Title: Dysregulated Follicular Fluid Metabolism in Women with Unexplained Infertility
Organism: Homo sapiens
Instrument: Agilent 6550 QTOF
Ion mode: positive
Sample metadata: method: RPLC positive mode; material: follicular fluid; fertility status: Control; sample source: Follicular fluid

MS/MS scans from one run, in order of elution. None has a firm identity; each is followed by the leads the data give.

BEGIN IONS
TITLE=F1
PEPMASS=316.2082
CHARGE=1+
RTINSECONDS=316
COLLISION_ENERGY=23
102.090 100 C5H12NO+
103.093 2
115.036 6
123.115 17
124.117 2
128.104 5
133.048 2
133.082 2
146.028 3
159.062 7
176.087 2
216.120 12 C10H18NO4+ loss of C6H12O
298.272 2
316.208 13 C16H30NO5+ precursor
END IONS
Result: Tentatively COC(=O)CCC(=O)OCCN1C(C)(C)CC(O)CC1(C)C (C16H29NO5, [M+H]+). This scan alone may not settle the call.
Candidates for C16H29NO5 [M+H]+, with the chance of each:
- COC(=O)CCC(=O)OCCN1C(C)(C)CC(O)CC1(C)C 0.51
- C=C(CC(=O)OC)OOCCN1C(C)(C)CC(O)CC1(C)C 0.06
- COC(=O)CCC(=O)OCCN1C(C)(C)CCC(O)C1(C)C 0.04
- none of these 0.39

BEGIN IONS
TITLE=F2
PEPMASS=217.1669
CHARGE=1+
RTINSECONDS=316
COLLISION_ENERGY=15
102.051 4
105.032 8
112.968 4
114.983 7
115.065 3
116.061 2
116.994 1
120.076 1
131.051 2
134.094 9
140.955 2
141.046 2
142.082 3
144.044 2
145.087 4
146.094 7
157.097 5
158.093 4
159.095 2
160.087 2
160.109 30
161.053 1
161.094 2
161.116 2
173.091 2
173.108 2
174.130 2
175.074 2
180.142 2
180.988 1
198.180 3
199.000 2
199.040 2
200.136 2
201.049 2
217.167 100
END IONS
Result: Tentative composition C14H21N2+. This spectrum alone may not be enough to confirm it.

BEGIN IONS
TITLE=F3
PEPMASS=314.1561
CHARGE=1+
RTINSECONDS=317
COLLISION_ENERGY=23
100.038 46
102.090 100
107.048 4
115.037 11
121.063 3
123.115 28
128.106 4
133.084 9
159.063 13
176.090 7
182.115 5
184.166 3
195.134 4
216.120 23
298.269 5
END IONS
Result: By mass alone: 115.037 C5H7O3+, 100.038 C4H6NO2+. Candidate ion formulas, none certain: C15H24NO6+ (score 0.30, explains 56%). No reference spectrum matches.

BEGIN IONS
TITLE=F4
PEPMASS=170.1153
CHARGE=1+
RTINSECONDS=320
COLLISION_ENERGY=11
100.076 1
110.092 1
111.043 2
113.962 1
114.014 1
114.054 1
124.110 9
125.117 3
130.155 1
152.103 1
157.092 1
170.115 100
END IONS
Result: Losses from the precursor: CH2O2 to 124.110, C3H9N to 111.043. By mass alone: 114.054 C5H8NO2+. No confident formula. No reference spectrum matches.

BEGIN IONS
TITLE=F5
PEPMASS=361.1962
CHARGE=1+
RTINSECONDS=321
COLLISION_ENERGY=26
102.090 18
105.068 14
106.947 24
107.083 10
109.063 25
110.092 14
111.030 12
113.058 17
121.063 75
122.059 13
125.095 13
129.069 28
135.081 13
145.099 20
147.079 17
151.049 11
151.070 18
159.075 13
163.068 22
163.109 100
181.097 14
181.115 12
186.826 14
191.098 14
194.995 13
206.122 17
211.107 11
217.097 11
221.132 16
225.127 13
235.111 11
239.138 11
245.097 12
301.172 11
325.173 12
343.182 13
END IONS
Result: The ion is C21H29O5+. This scan alone may not settle the call. Some main peaks are unassigned, so the spectrum may be mixed.

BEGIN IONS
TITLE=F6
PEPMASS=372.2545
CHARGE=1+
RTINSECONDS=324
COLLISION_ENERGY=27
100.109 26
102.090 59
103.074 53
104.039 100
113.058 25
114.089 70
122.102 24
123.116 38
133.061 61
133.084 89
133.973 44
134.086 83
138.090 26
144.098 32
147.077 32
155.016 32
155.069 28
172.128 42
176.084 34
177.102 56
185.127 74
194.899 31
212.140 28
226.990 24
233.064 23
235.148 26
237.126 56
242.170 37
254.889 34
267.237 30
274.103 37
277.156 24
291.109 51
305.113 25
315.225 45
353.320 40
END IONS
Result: By mass alone: 138.090 C8H12NO+, 123.116 C9H15+. No confident formula. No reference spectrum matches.

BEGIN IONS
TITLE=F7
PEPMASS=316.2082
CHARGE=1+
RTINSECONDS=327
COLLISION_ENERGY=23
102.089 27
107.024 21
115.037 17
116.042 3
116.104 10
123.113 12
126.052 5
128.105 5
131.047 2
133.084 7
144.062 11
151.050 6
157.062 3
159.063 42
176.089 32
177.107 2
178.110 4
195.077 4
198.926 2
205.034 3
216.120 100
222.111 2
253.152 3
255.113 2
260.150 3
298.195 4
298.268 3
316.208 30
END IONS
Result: Tentative composition C16H30NO5+. This scan alone may not settle the call.

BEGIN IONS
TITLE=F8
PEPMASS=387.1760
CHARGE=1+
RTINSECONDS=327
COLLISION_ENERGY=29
105.068 100 C8H9+
106.072 3
115.054 3
121.062 2
END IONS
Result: Tentatively Cc1ccc(C2OC3COC(c4ccc(C)cc4)OC3C(C(O)CO)O2)cc1 (C22H26O6, [M+H]+).
Candidates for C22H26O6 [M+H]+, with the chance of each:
- Cc1ccc(C2OC3COC(c4ccc(C)cc4)OC3C(C(O)CO)O2)cc1 0.50
- Cc1ccc(C2OCC(C3OC(c4ccc(C)cc4)OC3C(O)CO)O2)cc1 0.05
- Cc1ccc(C2OCC(C(O)C(O)C3COC(c4ccc(C)cc4)O3)O2)cc1 0.04
- none of these 0.41

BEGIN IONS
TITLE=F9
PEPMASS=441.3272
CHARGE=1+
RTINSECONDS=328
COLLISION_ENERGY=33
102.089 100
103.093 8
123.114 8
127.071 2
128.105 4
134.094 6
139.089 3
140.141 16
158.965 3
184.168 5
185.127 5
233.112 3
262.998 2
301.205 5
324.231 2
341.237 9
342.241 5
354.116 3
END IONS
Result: The ion is C24H45N2O5+. This scan alone may not settle the call.

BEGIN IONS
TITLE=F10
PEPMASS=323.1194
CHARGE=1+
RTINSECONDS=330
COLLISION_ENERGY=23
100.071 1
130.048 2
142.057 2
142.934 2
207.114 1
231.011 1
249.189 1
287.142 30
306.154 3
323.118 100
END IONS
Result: Losses from the precursor: HCl to 287.142. By mass alone: 130.048 C5H8NO3+. No confident formula. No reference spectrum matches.

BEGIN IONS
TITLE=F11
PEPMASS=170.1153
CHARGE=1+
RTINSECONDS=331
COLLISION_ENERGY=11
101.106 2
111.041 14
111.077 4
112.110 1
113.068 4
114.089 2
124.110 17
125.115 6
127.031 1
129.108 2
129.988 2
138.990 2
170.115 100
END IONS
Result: Tentative composition C9H16NO2+. This ion alone may not settle the call.

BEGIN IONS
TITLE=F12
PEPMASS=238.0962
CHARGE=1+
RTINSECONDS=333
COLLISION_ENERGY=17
125.013 100 C7H6Cl+ loss of C6H11NO
126.016 5
127.011 17
128.060 3
141.007 2
143.072 2
144.090 2
149.011 4
151.028 3
152.023 8
153.067 3
154.070 3
163.029 11 C10H8Cl+ loss of C3H9NO
165.008 7
179.060 45
180.062 2
181.056 7
189.043 9
207.054 27 C12H12ClO+ loss of CH5N
208.057 4
209.051 6
220.086 34
221.090 4
222.082 6
238.096 21 C13H17ClNO+ precursor
END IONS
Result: The ion is C13H17ClNO+. Likely class: Benzene and substituted derivatives. This scan alone may not settle the call.

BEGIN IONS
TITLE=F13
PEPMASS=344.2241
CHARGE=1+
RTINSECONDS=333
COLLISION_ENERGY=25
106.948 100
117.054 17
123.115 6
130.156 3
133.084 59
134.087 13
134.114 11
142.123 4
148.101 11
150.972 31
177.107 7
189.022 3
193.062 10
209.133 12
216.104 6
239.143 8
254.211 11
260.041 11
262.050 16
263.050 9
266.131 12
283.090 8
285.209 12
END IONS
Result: The ion is C14H34NO8+. This scan alone may not settle the call. Some main peaks are unassigned, so the spectrum may be mixed.

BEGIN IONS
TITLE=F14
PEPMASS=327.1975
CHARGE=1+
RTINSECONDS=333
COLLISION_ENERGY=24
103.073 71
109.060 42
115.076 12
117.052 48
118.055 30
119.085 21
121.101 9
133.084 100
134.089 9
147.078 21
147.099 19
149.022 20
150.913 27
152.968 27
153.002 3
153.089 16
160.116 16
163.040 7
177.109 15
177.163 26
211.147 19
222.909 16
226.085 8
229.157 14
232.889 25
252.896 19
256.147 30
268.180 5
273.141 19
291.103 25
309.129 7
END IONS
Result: By mass alone: 121.101 C9H13+, 119.085 C9H11+. No confident formula. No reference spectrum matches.

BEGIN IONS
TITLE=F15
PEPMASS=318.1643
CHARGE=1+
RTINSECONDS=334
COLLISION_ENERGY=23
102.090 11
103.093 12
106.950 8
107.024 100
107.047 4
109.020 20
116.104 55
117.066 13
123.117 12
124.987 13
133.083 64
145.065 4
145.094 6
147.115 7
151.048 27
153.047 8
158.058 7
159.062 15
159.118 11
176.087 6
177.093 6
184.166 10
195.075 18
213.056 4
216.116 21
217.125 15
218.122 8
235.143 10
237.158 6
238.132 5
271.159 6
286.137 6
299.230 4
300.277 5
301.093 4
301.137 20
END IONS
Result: Losses from the precursor: NH3 to 301.137. By mass alone: 147.115 C11H15+, 123.117 C9H15+. No confident formula. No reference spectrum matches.

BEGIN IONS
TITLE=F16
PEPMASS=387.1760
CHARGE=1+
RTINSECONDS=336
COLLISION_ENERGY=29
105.068 100 C8H9+
106.071 5
119.048 2
121.063 3
END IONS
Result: Tentatively Cc1ccc(C2OC3COC(c4ccc(C)cc4)OC3C(C(O)CO)O2)cc1 (C22H26O6, [M+H]+).
Candidates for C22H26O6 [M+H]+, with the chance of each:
- Cc1ccc(C2OC3COC(c4ccc(C)cc4)OC3C(C(O)CO)O2)cc1 0.51
- Cc1ccc(C2OCC(C3OC(c4ccc(C)cc4)OC3C(O)CO)O2)cc1 0.05
- Cc1ccc(C2OCC(C(O)C(O)C3COC(c4ccc(C)cc4)O3)O2)cc1 0.04
- none of these 0.40
